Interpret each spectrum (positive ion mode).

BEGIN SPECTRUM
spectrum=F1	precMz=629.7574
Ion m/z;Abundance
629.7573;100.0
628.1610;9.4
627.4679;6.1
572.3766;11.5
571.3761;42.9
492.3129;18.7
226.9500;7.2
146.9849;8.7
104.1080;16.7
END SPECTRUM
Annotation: Likely inorganic or metal-containing ion. This scan alone may not settle the call. Confidence 0.78. Observed at 9.8 min.

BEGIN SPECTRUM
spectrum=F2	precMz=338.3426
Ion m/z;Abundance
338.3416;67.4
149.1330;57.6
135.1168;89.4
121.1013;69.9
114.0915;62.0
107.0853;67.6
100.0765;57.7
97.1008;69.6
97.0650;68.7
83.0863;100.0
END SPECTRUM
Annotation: Likely formula C22H43NO ([M+H]+, ion C22H44NO+). Likely class: Fatty Acyls. Confidence 0.96. Observed at 9.2 min.
Fragment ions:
  83.0863 C6H11+
  97.0650 C6H9O+
  97.1008 C7H13+
  100.0765 C5H10NO+
  107.0853 C8H11+
  114.0915 C6H12NO+
  121.1013 C9H13+
  135.1168 C10H15+
  149.1330 C11H17+
  338.3416 C22H44NO+ (precursor)

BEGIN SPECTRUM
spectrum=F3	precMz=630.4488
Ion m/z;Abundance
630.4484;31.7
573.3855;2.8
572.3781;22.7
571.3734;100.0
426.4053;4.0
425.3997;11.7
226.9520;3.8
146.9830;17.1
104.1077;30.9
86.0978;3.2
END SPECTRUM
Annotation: Likely the lipid LPC 24:0 (C32H66NO7P, [M+Na]+). Confidence 0.79. Observed at 9.3 min.
Fragment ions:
  104.1077 C5H14NO+
  146.9830 C2H5NaO4P+
  425.3997 C27H53O3+
  571.3734 C29H57NaO7P+ (loss of C3H9N)
  630.4484 C32H66NNaO7P+ (precursor)

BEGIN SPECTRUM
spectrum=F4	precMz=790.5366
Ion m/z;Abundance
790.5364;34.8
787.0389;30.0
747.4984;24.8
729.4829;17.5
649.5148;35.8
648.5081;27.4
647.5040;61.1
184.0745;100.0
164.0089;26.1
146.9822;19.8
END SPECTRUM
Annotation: Tentative composition C45H77NO8P+. This scan alone may not settle the call. Confidence 0.70. Observed at 9.7 min.
Fragment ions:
  184.0745 C5H15NO4P+
  747.4984 C43H72O8P+ (loss of C2H5N)
  790.5364 C45H77NO8P+ (precursor)

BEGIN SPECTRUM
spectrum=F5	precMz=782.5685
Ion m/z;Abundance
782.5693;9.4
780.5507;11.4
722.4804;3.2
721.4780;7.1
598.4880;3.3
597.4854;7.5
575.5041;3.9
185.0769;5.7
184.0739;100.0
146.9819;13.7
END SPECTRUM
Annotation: Tentative composition C44H81NO8P+. Likely class: Glycerophospholipids. Confidence 0.70. Observed at 9.5 min.
Fragment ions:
  184.0739 C5H15NO4P+
  597.4854 C32H70O7P+
  782.5693 C44H81NO8P+ (precursor)

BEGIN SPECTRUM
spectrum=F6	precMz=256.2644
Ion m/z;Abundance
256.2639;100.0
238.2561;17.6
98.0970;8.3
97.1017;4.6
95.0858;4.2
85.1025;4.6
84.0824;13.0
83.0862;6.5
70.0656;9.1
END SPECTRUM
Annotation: Likely formula C16H33NO ([M+H]+, ion C16H34NO+). Observed at 8.7 min.

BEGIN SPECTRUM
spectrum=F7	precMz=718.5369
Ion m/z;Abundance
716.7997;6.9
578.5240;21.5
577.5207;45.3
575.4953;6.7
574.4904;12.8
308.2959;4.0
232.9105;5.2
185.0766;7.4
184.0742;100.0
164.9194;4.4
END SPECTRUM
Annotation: Composition C39H77NO8P+; not identified further. Likely class: Glycerophospholipids. This scan alone may not settle the call. Confidence 0.95. Observed at 9.9 min.
Fragment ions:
  184.0742 C5H15NO4P+
  577.5207 C37H69O4+

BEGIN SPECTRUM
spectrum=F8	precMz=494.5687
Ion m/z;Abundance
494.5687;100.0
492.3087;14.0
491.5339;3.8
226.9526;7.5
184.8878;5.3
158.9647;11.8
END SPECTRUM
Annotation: Likely inorganic or metal-containing ion. Confidence 0.65. Observed at 9.7 min.

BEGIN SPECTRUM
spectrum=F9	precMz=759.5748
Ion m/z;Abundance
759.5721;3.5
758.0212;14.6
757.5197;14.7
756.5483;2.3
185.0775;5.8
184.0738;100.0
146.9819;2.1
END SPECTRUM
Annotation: Tentatively the lipid PC 34:2 (C42H80NO8P, [M+H]+). What was isolated is the M+1 isotope of that ion. Confidence 0.50. Observed at 9.4 min.

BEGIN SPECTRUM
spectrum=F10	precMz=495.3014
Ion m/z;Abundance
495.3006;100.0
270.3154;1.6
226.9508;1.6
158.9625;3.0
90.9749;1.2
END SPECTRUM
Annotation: Composition C29H45NaO3P+; not identified further. This ion alone may not settle the call. Observed at 9.2 min.

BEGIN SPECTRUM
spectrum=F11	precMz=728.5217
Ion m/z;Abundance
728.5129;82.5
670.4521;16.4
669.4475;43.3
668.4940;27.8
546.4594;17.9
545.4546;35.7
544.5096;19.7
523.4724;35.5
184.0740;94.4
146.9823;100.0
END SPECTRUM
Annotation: Losses from the precursor: C3H9N to 669.4475. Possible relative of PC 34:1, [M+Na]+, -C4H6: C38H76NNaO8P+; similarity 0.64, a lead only. Observed at 9.1 min.

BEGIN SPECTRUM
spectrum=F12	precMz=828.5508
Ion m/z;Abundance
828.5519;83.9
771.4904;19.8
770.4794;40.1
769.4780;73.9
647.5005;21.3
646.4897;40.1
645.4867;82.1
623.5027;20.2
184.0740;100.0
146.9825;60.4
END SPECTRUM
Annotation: Tentative composition C46H80NNaO8P+. Likely class: Glycerophospholipids. Confidence 0.89. Observed at 9.0 min.
Fragment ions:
  146.9825 C2H5NaO4P+
  769.4780 C43H71NaO8P+ (loss of C3H9N)
  828.5519 C46H80NNaO8P+ (precursor)

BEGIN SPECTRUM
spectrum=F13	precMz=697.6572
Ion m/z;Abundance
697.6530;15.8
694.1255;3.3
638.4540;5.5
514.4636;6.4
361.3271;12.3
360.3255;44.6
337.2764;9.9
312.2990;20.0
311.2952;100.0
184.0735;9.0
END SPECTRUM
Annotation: Tentative composition C44H86N2NaO2+. This scan alone may not settle the call. Confidence 0.77. Observed at 9.2 min.
Fragment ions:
  311.2952 C20H39O2+
  697.6530 C44H86N2NaO2+ (precursor)

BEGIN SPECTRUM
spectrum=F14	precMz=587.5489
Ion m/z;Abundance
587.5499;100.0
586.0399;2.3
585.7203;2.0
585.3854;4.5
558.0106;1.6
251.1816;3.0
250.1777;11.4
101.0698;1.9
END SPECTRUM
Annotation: Likely inorganic or metal-containing ion. This scan alone may not settle the call. Confidence 0.78. Observed at 9.5 min.

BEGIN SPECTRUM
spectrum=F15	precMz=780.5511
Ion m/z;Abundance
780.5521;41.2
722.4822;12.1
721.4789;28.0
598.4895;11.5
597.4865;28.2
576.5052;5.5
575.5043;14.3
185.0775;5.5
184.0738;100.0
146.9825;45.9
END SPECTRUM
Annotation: Tentative composition C42H80NNaO8P+. Likely class: Glycerophospholipids. Confidence 0.62. Observed at 9.5 min.
Fragment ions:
  146.9825 C2H5NaO4P+
  721.4789 C39H71NaO8P+ (loss of C3H9N)
  780.5521 C42H80NNaO8P+ (precursor)

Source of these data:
Sample origin: Mus musculus
Acquired on: impact
Preparation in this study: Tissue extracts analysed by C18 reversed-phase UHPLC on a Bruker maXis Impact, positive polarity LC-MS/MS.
This injection: method: C18 RP-UHPLC positive maXis Impact; material: vagina
MassIVE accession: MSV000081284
